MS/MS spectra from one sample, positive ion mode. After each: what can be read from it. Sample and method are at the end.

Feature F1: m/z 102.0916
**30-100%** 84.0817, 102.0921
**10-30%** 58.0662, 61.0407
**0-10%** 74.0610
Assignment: By mass alone: 84.0817 C5H10N+. Often a marker: 84.0817 (lysine or pipecolate immonium); isomers are possible. No confident formula. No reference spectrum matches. Retention 4.5 min.

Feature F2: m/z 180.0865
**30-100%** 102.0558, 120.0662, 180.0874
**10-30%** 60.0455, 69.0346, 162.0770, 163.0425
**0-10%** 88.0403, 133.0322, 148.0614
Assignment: By mass alone: 120.0662 C4H10NO3+, 102.0558 C4H8NO2+, 88.0403 C3H6NO2+. No confident formula. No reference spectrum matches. Retention 4.5 min.

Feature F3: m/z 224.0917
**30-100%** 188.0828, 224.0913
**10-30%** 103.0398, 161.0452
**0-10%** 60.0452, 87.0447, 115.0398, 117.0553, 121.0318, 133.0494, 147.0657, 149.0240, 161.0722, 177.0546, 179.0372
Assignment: By mass alone: 117.0553 C5H9O3+, 115.0398 C5H7O3+, 103.0398 C4H7O3+, 87.0447 C4H7O2+, 60.0452 C2H6NO+. No confident formula. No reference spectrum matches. Retention 4.7 min.

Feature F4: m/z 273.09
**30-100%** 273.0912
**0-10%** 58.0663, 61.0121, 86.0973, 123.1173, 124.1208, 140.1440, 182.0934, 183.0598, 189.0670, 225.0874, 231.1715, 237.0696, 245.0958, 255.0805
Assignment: By mass alone: 123.1173 C9H15+, 86.0973 C5H12N+. No confident formula. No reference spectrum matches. Retention 4.9 min.

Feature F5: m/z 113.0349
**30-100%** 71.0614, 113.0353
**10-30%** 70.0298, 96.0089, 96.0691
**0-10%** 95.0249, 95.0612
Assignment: By mass alone: 96.0089 C4H2NO2+, 95.0249 C4H3N2O+, 70.0298 C3H4NO+. No confident formula. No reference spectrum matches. Retention 5.0 min.

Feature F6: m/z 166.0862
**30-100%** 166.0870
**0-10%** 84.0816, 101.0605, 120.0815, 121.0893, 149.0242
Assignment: By mass alone: 120.0815 C8H10N+, 101.0605 C5H9O2+, 84.0816 C5H10N+. Often a marker: 120.0815 (phenylalanine immonium), 84.0816 (lysine or pipecolate immonium); isomers are possible. No confident formula. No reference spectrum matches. Retention 5.2 min.

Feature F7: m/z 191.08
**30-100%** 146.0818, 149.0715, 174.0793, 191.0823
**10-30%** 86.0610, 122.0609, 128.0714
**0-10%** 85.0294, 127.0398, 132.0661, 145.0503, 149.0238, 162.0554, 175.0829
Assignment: By mass alone: 146.0818 C6H12NO3+, 132.0661 C5H10NO3+, 128.0714 C6H10NO2+, 122.0609 C7H8NO+, 86.0610 C4H8NO+, 85.0294 C4H5O2+. No confident formula. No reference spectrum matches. Retention 5.3 min.

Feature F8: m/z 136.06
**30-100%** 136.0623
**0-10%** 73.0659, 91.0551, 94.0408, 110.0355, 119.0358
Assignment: By mass alone: 73.0659 C4H9O+. No confident formula. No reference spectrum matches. Retention 5.4 min.

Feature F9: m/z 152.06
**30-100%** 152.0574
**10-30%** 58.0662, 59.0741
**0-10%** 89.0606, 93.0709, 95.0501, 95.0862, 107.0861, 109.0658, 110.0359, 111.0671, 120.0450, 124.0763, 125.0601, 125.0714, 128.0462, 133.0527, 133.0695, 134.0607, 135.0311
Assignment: By mass alone: 89.0606 C4H9O2+. Often a marker: 89.0606 (polyethylene glycol unit); isomers are possible. No confident formula. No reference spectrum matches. Retention 5.6 min.

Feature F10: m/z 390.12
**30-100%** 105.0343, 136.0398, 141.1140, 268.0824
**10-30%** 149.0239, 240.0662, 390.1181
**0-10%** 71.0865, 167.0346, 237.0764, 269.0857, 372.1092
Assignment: By mass alone: 141.1140 C6H13N4+, 71.0865 C5H11+. No confident formula. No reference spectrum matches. Retention 6.0 min.

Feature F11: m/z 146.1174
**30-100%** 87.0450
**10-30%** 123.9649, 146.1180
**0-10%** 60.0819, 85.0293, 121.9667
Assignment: By mass alone: 87.0450 C4H7O2+. No confident formula. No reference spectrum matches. Retention 6.1 min.

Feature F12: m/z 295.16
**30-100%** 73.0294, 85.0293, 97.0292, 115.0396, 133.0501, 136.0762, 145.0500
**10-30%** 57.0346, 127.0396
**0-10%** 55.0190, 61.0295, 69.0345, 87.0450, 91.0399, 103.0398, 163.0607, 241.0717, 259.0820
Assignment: By mass alone: 136.0762 C8H10NO+, 103.0398 C4H7O3+, 85.0293 C4H5O2+, 73.0294 C3H5O2+, 69.0345 C4H5O+. Often a marker: 136.0762 (tyrosine immonium); isomers are possible. No confident formula. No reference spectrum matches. Retention 6.1 min.

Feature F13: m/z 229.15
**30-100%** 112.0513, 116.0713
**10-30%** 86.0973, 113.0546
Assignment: By mass alone: 86.0973 C5H12N+. Often a marker: 86.0973 (leucine or isoleucine immonium); isomers are possible. No confident formula. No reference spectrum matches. Retention 6.2 min.

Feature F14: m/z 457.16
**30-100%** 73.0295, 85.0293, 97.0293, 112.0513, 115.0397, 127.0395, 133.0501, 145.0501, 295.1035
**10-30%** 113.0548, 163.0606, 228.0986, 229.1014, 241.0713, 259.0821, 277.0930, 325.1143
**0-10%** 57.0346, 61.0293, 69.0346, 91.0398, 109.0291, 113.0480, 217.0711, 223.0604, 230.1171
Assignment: By mass alone: 127.0395 C6H7O3+, 115.0397 C5H7O3+, 109.0291 C6H5O2+, 97.0293 C5H5O2+, 91.0398 C3H7O3+, 85.0293 C4H5O2+, 73.0295 C3H5O2+, 69.0346 C4H5O+, 61.0293 C2H5O2+. No confident formula. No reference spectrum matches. Retention 6.2 min.

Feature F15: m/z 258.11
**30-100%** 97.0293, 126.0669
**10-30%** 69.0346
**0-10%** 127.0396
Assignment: By mass alone: 127.0396 C6H7O3+, 126.0669 C5H8N3O+, 97.0293 C5H5O2+, 69.0346 C4H5O+. No confident formula. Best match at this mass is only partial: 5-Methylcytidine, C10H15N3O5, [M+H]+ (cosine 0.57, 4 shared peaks). Retention 6.4 min.

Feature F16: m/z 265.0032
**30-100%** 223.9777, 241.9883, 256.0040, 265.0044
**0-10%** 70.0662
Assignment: Likely iron adduct ion: FeC10H11NO4+. Retention 6.6 min.

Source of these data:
Species: Avena barbata
Mass spectrometer: Q Exactive
Study design: Root exudates of hydroponically grown wild oat (Avena barbata) were profiled at four developmental stages. The design compares exudate metabolite profiles across growth time (3, 6, 9, 12 weeks) with four replicates each.
Preparation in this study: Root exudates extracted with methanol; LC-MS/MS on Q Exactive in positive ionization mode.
Setting: hydroponic culture
Method: positive mode, MS/MS, Q Exactive
Material: root exudate
Extract: methanol
Time: 6 weeks
Title: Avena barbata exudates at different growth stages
Tags: Plant exudates, LCMS, Avena
MassIVE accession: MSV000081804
